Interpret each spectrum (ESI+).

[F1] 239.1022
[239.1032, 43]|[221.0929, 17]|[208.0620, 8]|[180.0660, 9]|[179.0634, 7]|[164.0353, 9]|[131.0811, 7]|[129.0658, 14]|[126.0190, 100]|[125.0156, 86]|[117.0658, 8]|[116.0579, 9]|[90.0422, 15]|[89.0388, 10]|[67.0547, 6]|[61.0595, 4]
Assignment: Ion formula C13H17ClNO+; adduct and structure open. What was isolated is the M+1 isotope of that ion. RT = 871 s CE 53.

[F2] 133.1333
[87.1001, 5]|[85.8979, 3]|[72.0811, 100] "C4H10N+ (C2H7NO lost)"|[70.0654, 6] "C4H8N+ (C2H9NO lost)"|[61.0111, 3]|[58.9149, 3]|[57.0579, 5]|[56.0499, 3]
Assignment: Likely formula C6H16N2O ([M+H]+, ion C6H17N2O+). Likely class: Organonitrogen compounds. Estimated probability 0.86. RT = 869 s CE 53.
Candidates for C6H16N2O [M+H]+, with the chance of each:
  2-(dimethylamino)-N,N-dimethylethanamine oxide, CN(C)CC[N+](C)(C)[O-] (in silico) 0.06
  2-[2-(dimethylamino)ethoxy]ethanamine, CN(C)CCOCCN 0.05
  not listed 0.89

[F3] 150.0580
[150.0564, 28]|[124.9861, 19]|[104.0536, 22] "C4H10NS+ (CH2O2 lost)"|[61.0111, 100] "C2H5S+ (C3H7NO2 lost)"|[56.0499, 93] "C3H6N+ (C2H6O2S lost)"
Assignment: Tentatively Methionine, CSCCC(N)C(=O)O or a related isomer (C5H11NO2S, [M+H]+). Estimated probability 0.52. RT = 879 s CE 53.
Candidates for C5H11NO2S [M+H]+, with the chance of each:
  Methionine, CSCCC(N)C(=O)O 0.47
  not listed 0.53

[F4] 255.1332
[255.1343, 76] "C12H19N2O4+ precursor"|[210.1131, 43] "C11H16NO3+ (CH3NO lost)"|[192.1031, 38] "C11H14NO2+ (CH5NO2 lost)"|[126.0552, 100] "C6H8NO2+"|[91.9516, 24]|[57.9109, 15]
Assignment: Likely formula C12H18N2O4 ([M+H]+, ion C12H19N2O4+). This scan alone may not settle the call. Estimated probability 0.91. RT = 878 s CE 53.
Candidates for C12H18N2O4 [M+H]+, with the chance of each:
  Pyridosine, Cc1cc(=O)c(O)cn1CCCCC(N)C(=O)O 0.30
  Cc1c(O)c(=O)ccn1CCCCC(N)C(=O)O 0.11
  Furosine, NC(CCCCNCC(=O)c1ccco1)C(=O)O 0.03
  not listed 0.56

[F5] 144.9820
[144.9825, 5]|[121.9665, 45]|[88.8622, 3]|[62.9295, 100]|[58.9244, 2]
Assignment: Likely inorganic or metal-containing ion. Estimated probability 0.65. RT = 875 s CE 53.

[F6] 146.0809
[146.0805, 15] "C6H12NO3+ precursor"|[128.0710, 20] "C6H10NO2+ (H2O lost)"|[84.0813, 18] "C5H10N+ (CH2O3 lost)"|[72.0810, 100] "C4H10N+ (C2H2O3 lost)"|[64.9275, 32]|[62.9295, 31]|[56.0501, 17] "C3H6N+ (C3H6O3 lost)"
Assignment: Likely formula C6H11NO3 ([M+H]+, ion C6H12NO3+). Estimated probability 0.81. RT = 881 s CE 53.

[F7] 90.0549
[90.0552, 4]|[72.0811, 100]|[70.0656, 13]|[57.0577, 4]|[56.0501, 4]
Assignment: Ion formula C3H8NO2+; adduct and structure open. Much of the strong signal is not assigned to this ion. RT = 871 s CE 53.

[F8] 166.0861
[133.9626, 5]|[125.0158, 100]|[120.0813, 61] "C8H10N+ (CH2O2 lost)"|[103.0547, 39] "C8H7+ (CH5NO2 lost)"|[103.0143, 4]|[99.0000, 18]|[95.0492, 8] "C6H7O+ (C3H5NO lost)"|[91.0548, 6] "C7H7+ (C2H5NO2 lost)"|[90.0467, 14] "C7H6+•"|[89.0389, 29] "C7H5+ (C2H7NO2 lost)"|[65.0391, 5] "C5H5+"|[63.0236, 7] "C5H3+"
Assignment: Ion formula C9H12NO2+; adduct and structure open. Estimated probability 1.00. RT = 872 s CE 53.

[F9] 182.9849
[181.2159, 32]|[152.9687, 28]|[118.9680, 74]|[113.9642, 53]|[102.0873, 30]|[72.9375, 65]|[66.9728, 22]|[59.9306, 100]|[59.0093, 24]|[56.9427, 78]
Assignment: Likely inorganic or metal-containing ion. Estimated probability 0.80. RT = 878 s CE 53.

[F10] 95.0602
[95.0606, 4] "C5H7N2+ precursor"|[92.6498, 2]|[76.2817, 2]|[73.5671, 2]|[56.7140, 2]|[55.2297, 3]|[55.0423, 2]|[54.0343, 100] "C3H4N+ (C2H3N lost)"|[52.5627, 2]
Assignment: Ion formula C5H7N2+; adduct and structure open. Possibly formed in the source. Estimated probability 1.00. RT = 881 s CE 53.

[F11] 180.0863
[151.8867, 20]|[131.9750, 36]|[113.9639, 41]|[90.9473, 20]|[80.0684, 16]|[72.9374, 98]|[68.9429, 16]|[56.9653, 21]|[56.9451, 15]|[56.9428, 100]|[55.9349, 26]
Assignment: Ion formula probably C6H14NO5+. This scan alone may not settle the call. Much of the strong signal is not assigned to this ion. RT = 878 s CE 53.

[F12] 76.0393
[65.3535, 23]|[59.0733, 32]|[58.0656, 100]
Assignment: Ion formula C2H6NO2+; adduct and structure open. Much of the strong signal is not assigned to this ion. RT = 875 s CE 53.

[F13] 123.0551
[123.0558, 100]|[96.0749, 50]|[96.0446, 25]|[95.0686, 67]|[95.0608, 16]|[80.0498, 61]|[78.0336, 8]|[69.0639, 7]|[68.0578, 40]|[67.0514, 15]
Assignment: Ion formula C6H7N2O+; adduct and structure open. The spectrum may be mixed. RT = 872 s CE 53.

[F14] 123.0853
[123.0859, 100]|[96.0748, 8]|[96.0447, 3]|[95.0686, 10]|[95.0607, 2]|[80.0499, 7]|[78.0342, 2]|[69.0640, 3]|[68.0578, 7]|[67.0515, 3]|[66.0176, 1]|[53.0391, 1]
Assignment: Losses from the precursor: HCN to 96.0748. RT = 874 s CE 53.

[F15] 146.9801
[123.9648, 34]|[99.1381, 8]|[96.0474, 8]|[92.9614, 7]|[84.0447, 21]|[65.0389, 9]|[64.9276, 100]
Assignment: Likely inorganic or metal-containing ion. Estimated probability 0.80. RT = 875 s CE 53.

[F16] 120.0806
[120.0813, 100] "C8H10N+ precursor"|[118.1379, 14]|[103.0544, 82] "C8H7+ (NH3 lost)"|[102.0553, 22]|[95.0496, 35]|[91.0545, 15] "C7H7+ (CH3N lost)"|[86.9736, 15]|[74.0603, 91]|[56.0501, 90] "C3H6N+ (C5H4 lost)"
Assignment: Ion formula C8H10N+; adduct and structure open. Possibly formed in the source. Estimated probability 1.00. The spectrum may be mixed. RT = 869 s CE 53.

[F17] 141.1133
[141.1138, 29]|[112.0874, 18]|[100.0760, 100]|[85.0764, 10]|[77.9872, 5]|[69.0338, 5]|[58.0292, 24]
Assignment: Ion formula C6H13N4+; adduct and structure open. Much of the strong signal is not assigned to this ion. RT = 872 s CE 53.

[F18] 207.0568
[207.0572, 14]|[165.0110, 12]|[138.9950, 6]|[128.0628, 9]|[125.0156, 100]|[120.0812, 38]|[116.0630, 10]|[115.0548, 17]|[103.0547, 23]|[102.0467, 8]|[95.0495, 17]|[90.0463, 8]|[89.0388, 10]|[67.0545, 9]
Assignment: Losses from the precursor: C3H6 to 165.0110. RT = 875 s CE 53.

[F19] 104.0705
[104.0710, 10] "C4H10NO2+ precursor"|[60.0813, 100] "C3H10N+ (CO2 lost)"|[59.0735, 6]|[58.0656, 84] "C3H8N+ (CH2O2 lost)"
Assignment: Likely formula C4H9NO2 ([M+H]+, ion C4H10NO2+). Estimated probability 0.74. The spectrum may be mixed. RT = 872 s CE 53.

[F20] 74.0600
[74.0602, 71] "C3H8NO+ precursor"|[60.9501, 7]|[58.9820, 7]|[57.0704, 90]|[57.0340, 39] "C3H5O+ (NH3 lost)"|[56.0500, 100] "C3H6N+ (H2O lost)"
Assignment: Likely formula C3H7NO ([M+H]+, ion C3H8NO+). Estimated probability 0.88. The spectrum may be mixed. RT = 868 s CE 53.
Candidates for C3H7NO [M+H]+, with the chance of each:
  Aminoacetone, CC(=O)CN 0.51
  not listed 0.49

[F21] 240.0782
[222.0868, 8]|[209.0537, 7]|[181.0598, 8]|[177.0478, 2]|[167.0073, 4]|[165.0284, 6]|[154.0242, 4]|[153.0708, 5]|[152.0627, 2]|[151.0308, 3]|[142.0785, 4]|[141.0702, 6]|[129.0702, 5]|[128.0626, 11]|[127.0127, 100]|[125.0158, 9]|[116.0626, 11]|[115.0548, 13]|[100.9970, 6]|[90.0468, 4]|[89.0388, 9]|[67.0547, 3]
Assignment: Ion formula probably C12H15ClNO2+. This spectrum alone may not be enough to confirm it. Much of the strong signal is not assigned to this ion. The spectrum may be mixed. RT = 875 s CE 53.

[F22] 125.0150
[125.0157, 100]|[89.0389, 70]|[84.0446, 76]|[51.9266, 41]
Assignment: Ion formula C7H6Cl+; adduct and structure open. This scan alone may not settle the call. RT = 882 s CE 53.

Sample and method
Organism: Rattus norvegicus
Mass spectrometer: Thermo Q Exactive Orbitrap
Preparation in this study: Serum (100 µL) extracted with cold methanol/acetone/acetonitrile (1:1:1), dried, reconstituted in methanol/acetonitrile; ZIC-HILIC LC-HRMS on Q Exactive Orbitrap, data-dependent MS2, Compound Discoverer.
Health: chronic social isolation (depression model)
Time: 3 weeks treatment
Material: serum
Treatment: vehicle (saline)
This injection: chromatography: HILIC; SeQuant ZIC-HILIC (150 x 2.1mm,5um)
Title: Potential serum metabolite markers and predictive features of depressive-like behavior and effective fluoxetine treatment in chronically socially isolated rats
